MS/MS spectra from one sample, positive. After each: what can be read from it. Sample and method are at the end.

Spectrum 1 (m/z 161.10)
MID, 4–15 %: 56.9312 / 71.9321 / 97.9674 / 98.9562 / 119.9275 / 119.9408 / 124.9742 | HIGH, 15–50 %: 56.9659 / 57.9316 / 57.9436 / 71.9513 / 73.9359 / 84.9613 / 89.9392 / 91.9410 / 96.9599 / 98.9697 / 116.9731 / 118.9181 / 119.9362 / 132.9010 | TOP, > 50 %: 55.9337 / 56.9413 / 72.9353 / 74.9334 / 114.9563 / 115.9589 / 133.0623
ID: Likely inorganic or metal-containing ion. A better scan would help confirm this. Confidence 0.78. RT 19.9 min.

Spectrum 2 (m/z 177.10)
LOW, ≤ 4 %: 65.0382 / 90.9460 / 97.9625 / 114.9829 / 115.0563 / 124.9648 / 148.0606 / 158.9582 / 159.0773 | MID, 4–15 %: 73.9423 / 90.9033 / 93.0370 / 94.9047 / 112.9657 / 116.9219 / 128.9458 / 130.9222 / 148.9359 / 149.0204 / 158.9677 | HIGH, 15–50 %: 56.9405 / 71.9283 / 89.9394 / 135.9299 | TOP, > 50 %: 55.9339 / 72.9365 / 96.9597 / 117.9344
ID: Likely inorganic or metal-containing ion. Confidence 0.80. RT 19.9 min.

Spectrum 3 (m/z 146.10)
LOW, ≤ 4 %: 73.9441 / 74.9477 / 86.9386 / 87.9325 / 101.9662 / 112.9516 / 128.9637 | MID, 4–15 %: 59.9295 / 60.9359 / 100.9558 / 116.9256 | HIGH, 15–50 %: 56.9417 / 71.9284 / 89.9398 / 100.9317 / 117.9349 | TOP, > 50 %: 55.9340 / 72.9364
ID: Likely inorganic or metal-containing ion. Confidence 0.80. RT 19.9 min.

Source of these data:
Organism: Mus musculus
Mass spectrometer: ABI Sciex 5600 TripleTOF
Sample metadata: genotype: Ahr heterozygous (Ahr+/-); material: serum; treatment: none (chow diet); chromatography: Reversed phase; ACQUITY UPLC BEH C18 (100 x 2.1mm,1.7um)
Title: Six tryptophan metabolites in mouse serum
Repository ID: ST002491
